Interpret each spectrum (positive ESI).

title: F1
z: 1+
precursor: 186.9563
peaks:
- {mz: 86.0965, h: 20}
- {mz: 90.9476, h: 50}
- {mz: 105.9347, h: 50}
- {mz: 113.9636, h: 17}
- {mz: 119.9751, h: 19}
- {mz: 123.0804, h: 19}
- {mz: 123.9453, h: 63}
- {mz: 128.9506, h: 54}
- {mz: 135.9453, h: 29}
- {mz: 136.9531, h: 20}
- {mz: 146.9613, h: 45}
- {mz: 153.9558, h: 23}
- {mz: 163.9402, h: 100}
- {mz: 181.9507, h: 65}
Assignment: Likely inorganic or metal-containing ion. Confidence 0.80. Observed at 6.2 min.

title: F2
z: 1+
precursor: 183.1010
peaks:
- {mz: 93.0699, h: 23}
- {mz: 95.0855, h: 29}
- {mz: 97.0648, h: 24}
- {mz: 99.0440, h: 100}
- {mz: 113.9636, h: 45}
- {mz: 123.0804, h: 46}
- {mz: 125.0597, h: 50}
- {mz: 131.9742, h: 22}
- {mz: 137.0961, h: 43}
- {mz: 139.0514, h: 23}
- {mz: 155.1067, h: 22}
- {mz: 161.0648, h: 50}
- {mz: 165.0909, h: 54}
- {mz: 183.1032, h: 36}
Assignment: Likely formula C10H14O3 ([M+H]+, ion C10H15O3+). Confidence 0.81. Observed at 6.2 min.
Assigned peaks: 93.0699: C7H9+ (loss of C3H6O3); 95.0855: C7H11+ (loss of C3H4O3); 97.0648: C6H9O+ (loss of C4H6O2); 99.0440: C5H7O2+ (loss of C5H8O); 123.0804: C8H11O+ (loss of C2H4O2); 125.0597: C7H9O2+ (loss of C3H6O); 137.0961: C9H13O+ (loss of CH2O2); 155.1067: C9H15O2+ (loss of CO); 165.0909: C10H13O2+ (loss of H2O); 183.1032: precursor

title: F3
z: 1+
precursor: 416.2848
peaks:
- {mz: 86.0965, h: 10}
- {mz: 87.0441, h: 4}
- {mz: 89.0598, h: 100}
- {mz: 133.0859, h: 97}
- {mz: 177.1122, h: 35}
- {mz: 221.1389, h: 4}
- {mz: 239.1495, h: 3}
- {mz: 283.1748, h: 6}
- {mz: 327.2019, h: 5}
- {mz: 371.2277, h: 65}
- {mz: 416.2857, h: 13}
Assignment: Likely formula C18H38O9 ([M+NH4]+, ion C18H42NO9+). Class: Organooxygen compounds. Confidence 0.84. Observed at 6.4 min.
Ranked candidates for C18H38O9 [M+NH4]+: 3,6,9,12,15,18,21,24-octaoxahexacosan-1-ol, CCOCCOCCOCCOCCOCCOCCOCCOCCO: 0.41; something else: 0.59
Assigned peaks: 89.0598: C4H9O2+; 133.0859: C6H13O3+; 177.1122: C8H17O4+; 221.1389: C10H21O5+; 283.1748: C12H27O7+; 327.2019: C14H31O8+ (loss of C4H11NO); 371.2277: C16H35O9+ (loss of C2H7N); 416.2857: precursor

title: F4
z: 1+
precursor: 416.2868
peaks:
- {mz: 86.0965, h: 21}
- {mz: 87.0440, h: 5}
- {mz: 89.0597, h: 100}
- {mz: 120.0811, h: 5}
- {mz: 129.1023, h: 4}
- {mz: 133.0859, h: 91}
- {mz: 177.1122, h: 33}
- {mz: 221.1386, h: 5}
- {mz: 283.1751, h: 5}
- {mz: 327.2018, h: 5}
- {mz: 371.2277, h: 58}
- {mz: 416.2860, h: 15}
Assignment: Tentative composition C18H42NO9+. Confidence 0.84. Observed at 6.4 min.
Assigned peaks: 87.0440: C4H7O2+; 89.0597: C4H9O2+; 133.0859: C6H13O3+; 177.1122: C8H17O4+; 221.1386: C10H21O5+; 283.1751: C12H27O7+; 327.2018: C14H31O8+ (loss of C4H11NO); 371.2277: C16H35O9+ (loss of C2H7N); 416.2860: precursor

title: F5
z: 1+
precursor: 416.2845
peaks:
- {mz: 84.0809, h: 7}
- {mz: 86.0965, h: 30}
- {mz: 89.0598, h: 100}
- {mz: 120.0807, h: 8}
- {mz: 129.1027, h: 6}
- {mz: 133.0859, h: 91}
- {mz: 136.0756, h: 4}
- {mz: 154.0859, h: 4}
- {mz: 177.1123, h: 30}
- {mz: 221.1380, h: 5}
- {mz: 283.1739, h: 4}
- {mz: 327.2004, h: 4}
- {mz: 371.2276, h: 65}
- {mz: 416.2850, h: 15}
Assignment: Tentative composition C18H42NO9+. Confidence 0.84. Observed at 6.4 min.
Assigned peaks: 89.0598: C4H9O2+; 133.0859: C6H13O3+; 177.1123: C8H17O4+; 221.1380: C10H21O5+; 283.1739: C12H27O7+; 327.2004: C14H31O8+ (loss of C4H11NO); 371.2276: C16H35O9+ (loss of C2H7N); 416.2850: precursor

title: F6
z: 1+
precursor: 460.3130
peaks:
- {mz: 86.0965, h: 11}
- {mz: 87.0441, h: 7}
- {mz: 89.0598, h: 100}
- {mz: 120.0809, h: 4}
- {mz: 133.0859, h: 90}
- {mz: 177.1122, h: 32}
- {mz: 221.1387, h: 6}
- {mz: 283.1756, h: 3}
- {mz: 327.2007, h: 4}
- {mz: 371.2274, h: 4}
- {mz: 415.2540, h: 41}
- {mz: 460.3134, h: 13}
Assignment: Tentatively PEG-10EO, CCOCCOCCOCCOCCOCCOCCOCCOCCOCCO (C20H42O10, [M+NH4]+). Class: Organooxygen compounds. Confidence 0.54. Observed at 6.5 min.
Ranked candidates for C20H42O10 [M+NH4]+: PEG-10EO, CCOCCOCCOCCOCCOCCOCCOCCOCCOCCO: 0.54; something else: 0.46
Assigned peaks: 87.0441: C4H7O2+; 89.0598: C4H9O2+; 133.0859: C6H13O3+; 177.1122: C8H17O4+; 221.1387: C10H21O5+; 415.2540: C18H39O10+ (loss of C2H7N); 460.3134: precursor

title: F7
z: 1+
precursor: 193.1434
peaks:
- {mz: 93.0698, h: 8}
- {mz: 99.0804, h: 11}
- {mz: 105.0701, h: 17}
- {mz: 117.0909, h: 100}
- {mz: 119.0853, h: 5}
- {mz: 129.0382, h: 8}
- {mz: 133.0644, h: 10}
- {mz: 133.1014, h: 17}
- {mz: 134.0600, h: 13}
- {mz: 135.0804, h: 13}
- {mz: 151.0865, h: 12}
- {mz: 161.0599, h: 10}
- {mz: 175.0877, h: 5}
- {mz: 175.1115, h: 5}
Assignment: Likely formula C9H20O4 ([M+H]+, ion C9H21O4+). Class: Organooxygen compounds. Confidence 0.87. Observed at 6.5 min.
Assigned peaks: 93.0698: C7H9+; 99.0804: C6H11O+ (loss of C3H10O3); 105.0701: C8H9+ (loss of CH12O4); 117.0909: C6H13O2+ (loss of C3H8O2)

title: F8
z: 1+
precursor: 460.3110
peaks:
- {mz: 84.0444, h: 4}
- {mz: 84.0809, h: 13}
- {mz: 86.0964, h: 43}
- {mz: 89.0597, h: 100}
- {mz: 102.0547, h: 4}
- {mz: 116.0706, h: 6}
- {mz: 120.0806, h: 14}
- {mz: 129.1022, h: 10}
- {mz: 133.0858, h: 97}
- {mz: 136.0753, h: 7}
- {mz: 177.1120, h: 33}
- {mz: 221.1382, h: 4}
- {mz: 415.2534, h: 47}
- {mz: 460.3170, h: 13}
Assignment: Tentative composition C20H46NO10+. Confidence 0.65. Observed at 6.6 min.
Assigned peaks: 89.0597: C4H9O2+; 133.0858: C6H13O3+; 177.1120: C8H17O4+; 415.2534: C18H39O10+ (loss of C2H7N); 460.3170: precursor

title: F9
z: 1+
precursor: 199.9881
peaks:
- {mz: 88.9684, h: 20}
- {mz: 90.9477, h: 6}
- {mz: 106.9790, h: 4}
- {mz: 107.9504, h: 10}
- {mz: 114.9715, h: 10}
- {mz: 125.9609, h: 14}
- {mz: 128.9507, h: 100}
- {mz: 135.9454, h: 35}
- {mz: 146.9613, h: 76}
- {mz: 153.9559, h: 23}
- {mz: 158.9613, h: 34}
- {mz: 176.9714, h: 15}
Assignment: Likely inorganic or metal-containing ion. Confidence 0.80. Observed at 6.6 min.

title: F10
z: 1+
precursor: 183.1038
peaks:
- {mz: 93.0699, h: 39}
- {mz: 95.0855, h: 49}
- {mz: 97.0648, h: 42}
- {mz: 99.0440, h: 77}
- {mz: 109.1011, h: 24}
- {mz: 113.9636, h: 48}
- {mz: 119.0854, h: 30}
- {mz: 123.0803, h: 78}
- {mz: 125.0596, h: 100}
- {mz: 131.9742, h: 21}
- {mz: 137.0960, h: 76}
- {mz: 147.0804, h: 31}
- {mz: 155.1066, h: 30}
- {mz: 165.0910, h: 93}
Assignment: Likely formula C10H14O3 ([M+H]+, ion C10H15O3+). Confidence 0.84. Observed at 6.6 min.
Assigned peaks: 93.0699: C7H9+ (loss of C3H6O3); 95.0855: C7H11+ (loss of C3H4O3); 97.0648: C6H9O+ (loss of C4H6O2); 99.0440: C5H7O2+ (loss of C5H8O); 109.1011: C8H13+ (loss of C2H2O3); 119.0854: C9H11+ (loss of CH2O2 + H2O); 123.0803: C8H11O+ (loss of C2H4O2); 125.0596: C7H9O2+ (loss of C3H6O); 137.0960: C9H13O+ (loss of CH2O2); 147.0804: C10H11O+ (loss of 2 H2O); 155.1066: C9H15O2+ (loss of CO); 165.0910: C10H13O2+ (loss of H2O)

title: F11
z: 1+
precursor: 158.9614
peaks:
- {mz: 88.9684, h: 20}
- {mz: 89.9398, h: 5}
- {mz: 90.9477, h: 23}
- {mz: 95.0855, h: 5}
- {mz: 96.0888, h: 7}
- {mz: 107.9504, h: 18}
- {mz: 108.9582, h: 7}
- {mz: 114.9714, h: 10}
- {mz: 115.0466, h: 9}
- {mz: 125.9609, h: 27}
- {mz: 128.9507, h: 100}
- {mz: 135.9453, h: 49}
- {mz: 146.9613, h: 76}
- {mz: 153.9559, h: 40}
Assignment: Likely inorganic or metal-containing ion. Confidence 0.80. Observed at 6.6 min.

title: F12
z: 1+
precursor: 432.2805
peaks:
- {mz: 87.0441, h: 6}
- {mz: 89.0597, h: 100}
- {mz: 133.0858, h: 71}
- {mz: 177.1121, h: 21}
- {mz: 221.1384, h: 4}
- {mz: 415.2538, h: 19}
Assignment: Likely Nonaethylene glycol, OCCOCCOCCOCCOCCOCCOCCOCCOCCO (C18H38O10, [M+NH4]+). Class: Organooxygen compounds. Confidence 0.88. Observed at 6.6 min.
Ranked candidates for C18H38O10 [M+NH4]+: Nonaethylene glycol, OCCOCCOCCOCCOCCOCCOCCOCCOCCO: 0.88; something else: 0.12
Assigned peaks: 87.0441: C4H7O2+; 89.0597: C4H9O2+ from *CCOCCO; 133.0858: C6H13O3+ from *CCOCCOCCO; 177.1121: C8H17O4+ from *CCOCCOCCOCCO; 415.2538: C18H39O10+ (loss of NH3)

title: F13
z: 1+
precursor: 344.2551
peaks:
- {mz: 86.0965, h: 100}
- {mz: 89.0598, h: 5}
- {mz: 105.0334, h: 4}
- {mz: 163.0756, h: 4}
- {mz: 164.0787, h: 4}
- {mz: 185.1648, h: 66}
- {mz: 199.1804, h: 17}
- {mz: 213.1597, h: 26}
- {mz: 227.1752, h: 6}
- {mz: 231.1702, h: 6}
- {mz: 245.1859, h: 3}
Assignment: [M+H]+ of C17H33N3O4; a weak lead is Val-Leu-Ile, CCC(C)C(NC(=O)C(CC(C)C)NC(=O)C(N)C(C)C)C(=O)O or something close to it. Confidence 0.51. Observed at 6.6 min.
Assigned peaks: 86.0965: C5H12N+; 185.1648: C10H21N2O+; 199.1804: C11H23N2O+; 213.1597: C11H21N2O2+; 227.1752: C12H23N2O2+; 231.1702: C11H23N2O3+

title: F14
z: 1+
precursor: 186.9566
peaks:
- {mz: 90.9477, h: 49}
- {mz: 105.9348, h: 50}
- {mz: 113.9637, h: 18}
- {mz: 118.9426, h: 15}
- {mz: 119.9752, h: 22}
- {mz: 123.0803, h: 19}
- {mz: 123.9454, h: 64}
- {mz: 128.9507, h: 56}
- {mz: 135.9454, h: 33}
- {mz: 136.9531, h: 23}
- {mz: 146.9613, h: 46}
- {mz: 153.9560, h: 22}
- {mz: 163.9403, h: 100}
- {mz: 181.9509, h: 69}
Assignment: Likely inorganic or metal-containing ion. Confidence 0.80. Observed at 6.7 min.

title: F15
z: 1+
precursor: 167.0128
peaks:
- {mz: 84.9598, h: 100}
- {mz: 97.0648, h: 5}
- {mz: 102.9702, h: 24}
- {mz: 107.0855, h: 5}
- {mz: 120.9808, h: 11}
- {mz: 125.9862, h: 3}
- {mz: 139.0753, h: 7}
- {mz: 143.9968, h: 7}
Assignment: Likely inorganic or metal-containing ion. Confidence 0.80. Observed at 6.7 min.

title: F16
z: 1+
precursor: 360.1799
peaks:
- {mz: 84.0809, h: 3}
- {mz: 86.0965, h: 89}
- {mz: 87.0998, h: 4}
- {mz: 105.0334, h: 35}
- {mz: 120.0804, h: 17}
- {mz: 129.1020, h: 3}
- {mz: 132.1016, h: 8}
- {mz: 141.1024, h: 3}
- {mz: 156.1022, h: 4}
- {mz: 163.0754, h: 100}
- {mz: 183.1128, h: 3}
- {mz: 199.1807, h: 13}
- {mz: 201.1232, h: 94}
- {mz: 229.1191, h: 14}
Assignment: The ion is C20H26NO5+. A better scan would help confirm this. Confidence 0.98. Observed at 6.7 min.
Assigned peaks: 105.0334: C7H5O+; 163.0754: C10H11O2+

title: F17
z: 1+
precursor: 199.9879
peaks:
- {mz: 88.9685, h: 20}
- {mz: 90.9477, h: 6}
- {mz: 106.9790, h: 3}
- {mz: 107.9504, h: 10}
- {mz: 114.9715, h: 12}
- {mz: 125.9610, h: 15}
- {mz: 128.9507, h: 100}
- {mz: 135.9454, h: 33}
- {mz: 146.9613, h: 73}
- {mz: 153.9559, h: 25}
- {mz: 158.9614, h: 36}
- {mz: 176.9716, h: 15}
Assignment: Likely inorganic or metal-containing ion. Confidence 0.80. Observed at 6.8 min.

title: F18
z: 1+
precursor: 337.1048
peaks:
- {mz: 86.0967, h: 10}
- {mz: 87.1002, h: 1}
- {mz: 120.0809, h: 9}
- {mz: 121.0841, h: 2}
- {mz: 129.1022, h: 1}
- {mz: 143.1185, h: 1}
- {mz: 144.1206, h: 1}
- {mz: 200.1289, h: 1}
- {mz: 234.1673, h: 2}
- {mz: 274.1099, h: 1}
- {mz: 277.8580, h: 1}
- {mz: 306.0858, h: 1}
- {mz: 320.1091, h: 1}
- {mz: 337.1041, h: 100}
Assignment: Fragments with one fitting formula: 143.1185 C7H15N2O+, 120.0809 C8H10N+, 86.0967 C5H12N+. Possible markers: 120.0809 (phenylalanine immonium), 86.0967 (leucine or isoleucine immonium). Formula: undetermined. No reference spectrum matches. Observed at 6.9 min.

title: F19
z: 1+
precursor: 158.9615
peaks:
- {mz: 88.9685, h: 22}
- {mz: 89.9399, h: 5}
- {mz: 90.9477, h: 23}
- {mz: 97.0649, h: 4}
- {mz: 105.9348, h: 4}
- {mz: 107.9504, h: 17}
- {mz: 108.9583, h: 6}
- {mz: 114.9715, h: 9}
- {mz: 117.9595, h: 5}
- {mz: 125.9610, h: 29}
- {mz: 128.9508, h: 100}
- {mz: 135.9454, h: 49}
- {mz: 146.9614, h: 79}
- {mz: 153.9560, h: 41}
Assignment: Likely inorganic or metal-containing ion. Confidence 0.80. Observed at 6.9 min.

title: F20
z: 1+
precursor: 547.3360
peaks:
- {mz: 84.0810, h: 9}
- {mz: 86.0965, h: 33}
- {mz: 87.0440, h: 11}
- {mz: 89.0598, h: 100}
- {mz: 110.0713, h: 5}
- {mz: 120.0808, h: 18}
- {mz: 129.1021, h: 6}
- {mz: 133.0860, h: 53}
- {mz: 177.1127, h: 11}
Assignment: Fragments with one fitting formula: 120.0808 C8H10N+, 89.0598 C4H9O2+, 87.0440 C4H7O2+, 86.0965 C5H12N+, 84.0810 C5H10N+. Possible markers: 120.0808 (phenylalanine immonium), 89.0598 (polyethylene glycol unit), 86.0965 (leucine or isoleucine immonium). Candidate ion formulas, none certain: C30H47N2O7+ (94% of fragment height). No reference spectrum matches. Observed at 6.9 min.

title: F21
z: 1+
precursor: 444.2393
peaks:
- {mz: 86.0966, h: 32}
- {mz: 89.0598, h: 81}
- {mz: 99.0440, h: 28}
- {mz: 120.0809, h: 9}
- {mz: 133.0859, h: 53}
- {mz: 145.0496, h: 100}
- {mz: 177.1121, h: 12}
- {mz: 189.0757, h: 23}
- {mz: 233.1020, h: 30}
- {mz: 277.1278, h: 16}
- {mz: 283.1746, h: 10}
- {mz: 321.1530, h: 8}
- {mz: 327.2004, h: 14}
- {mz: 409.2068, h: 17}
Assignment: Fragments with one fitting formula: 120.0809 C8H10N+, 89.0598 C4H9O2+, 86.0966 C5H12N+. Possible markers: 89.0598 (polyethylene glycol unit), 86.0966 (leucine or isoleucine immonium). Formula: undetermined. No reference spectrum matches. Observed at 7.0 min.

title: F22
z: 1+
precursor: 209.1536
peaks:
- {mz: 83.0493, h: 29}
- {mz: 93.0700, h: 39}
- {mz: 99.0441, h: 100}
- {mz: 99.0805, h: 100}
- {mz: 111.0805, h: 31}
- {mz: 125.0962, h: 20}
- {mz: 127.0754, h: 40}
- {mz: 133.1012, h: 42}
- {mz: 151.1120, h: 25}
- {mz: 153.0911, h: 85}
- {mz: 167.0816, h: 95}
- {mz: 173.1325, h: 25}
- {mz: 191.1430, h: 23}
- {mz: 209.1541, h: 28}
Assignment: Likely formula C13H20O2 ([M+H]+, ion C13H21O2+). Confidence 0.79. Observed at 7.0 min.
Assigned peaks: 83.0493: C5H7O+; 93.0700: C7H9+; 99.0441: C5H7O2+; 99.0805: C6H11O+; 111.0805: C7H11O+ (loss of C6H10O); 125.0962: C8H13O+ (loss of C5H8O); 127.0754: C7H11O2+ (loss of C6H10); 133.1012: C10H13+ (loss of C3H8O2); 151.1120: C10H15O+ (loss of C3H6O); 153.0911: C9H13O2+ (loss of C4H8); 173.1325: C13H17+ (loss of 2 H2O); 191.1430: C13H19O+ (loss of H2O); 209.1541: precursor

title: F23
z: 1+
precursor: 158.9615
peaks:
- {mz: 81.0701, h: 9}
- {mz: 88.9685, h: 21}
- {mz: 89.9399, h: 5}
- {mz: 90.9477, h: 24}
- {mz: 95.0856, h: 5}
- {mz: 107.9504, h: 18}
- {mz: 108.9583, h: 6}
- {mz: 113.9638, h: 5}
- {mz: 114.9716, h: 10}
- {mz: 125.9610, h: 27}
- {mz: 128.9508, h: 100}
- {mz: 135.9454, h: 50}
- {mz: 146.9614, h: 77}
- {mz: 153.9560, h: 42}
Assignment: Likely inorganic or metal-containing ion. Confidence 0.80. Observed at 7.0 min.

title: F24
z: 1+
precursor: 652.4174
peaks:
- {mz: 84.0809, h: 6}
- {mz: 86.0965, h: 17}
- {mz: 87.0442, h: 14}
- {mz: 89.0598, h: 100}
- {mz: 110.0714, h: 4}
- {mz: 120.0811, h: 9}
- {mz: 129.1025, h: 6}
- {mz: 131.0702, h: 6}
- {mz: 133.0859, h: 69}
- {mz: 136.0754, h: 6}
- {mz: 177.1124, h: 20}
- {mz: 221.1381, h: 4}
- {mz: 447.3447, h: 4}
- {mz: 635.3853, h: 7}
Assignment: Fragments with one fitting formula: 129.1025 C6H13N2O+, 120.0811 C8H10N+, 89.0598 C4H9O2+, 87.0442 C4H7O2+, 86.0965 C5H12N+, 84.0809 C5H10N+. Possible markers: 89.0598 (polyethylene glycol unit), 86.0965 (leucine or isoleucine immonium). Candidate ion formulas, none certain: C34H58N3O9+ (96% of fragment height). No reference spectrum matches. Observed at 7.0 min.

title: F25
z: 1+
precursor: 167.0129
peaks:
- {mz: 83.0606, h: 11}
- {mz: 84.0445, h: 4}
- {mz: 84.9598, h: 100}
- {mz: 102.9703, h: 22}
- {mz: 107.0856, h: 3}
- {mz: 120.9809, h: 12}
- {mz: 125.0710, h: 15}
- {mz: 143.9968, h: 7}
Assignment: Likely inorganic or metal-containing ion. Confidence 0.80. Observed at 7.1 min.

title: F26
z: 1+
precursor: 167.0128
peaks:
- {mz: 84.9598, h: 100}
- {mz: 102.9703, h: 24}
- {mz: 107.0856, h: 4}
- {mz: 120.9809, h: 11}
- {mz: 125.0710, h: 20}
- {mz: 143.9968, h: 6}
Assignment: Likely inorganic or metal-containing ion. Confidence 0.80. Observed at 7.2 min.

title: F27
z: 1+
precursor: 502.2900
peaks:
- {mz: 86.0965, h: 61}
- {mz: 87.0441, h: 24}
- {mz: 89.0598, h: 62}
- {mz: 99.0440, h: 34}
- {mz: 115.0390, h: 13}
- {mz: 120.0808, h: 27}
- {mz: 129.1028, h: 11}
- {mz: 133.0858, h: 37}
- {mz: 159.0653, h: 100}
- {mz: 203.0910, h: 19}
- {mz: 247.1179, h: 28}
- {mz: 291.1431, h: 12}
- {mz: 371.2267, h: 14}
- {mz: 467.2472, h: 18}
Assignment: Fragments with one fitting formula: 129.1028 C6H13N2O+, 120.0808 C8H10N+, 115.0390 C5H7O3+, 89.0598 C4H9O2+, 87.0441 C4H7O2+, 86.0965 C5H12N+. Possible markers: 120.0808 (phenylalanine immonium), 89.0598 (polyethylene glycol unit), 86.0965 (leucine or isoleucine immonium). Candidate ion formulas, none certain: C23H46NNaO7P+ (89% of fragment height); C27H40N3O6+ (89% of fragment height). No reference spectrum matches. Observed at 7.2 min.

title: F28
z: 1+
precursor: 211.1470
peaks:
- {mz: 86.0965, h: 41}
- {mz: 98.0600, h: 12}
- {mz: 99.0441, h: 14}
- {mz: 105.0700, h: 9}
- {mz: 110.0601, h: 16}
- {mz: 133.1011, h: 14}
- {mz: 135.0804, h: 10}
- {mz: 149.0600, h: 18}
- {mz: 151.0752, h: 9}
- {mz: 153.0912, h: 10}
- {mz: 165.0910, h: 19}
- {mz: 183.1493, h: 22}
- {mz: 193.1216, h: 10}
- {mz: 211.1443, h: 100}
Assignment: Losses from the precursor: C6H6 to 133.1011. Fragments with one fitting formula: 133.1011 C10H13+, 105.0700 C8H9+. Formula: undetermined. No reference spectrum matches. Observed at 7.3 min.

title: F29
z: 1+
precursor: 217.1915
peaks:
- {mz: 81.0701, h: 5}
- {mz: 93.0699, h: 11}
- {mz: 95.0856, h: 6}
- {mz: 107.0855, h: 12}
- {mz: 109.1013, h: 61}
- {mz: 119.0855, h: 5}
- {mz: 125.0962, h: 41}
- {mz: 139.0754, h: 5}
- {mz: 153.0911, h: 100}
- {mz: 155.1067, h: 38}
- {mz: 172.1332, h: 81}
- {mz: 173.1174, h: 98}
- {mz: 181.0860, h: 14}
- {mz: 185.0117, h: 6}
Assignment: The ion at 109.1013 would be the monomer if this is a proton-bound dimer. Losses from the precursor: C2H7N to 172.1332. Fragments with one fitting formula: 109.1013 C8H13+, 95.0856 C7H11+, 81.0701 C6H9+. Formula: undetermined. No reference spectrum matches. Observed at 7.3 min.
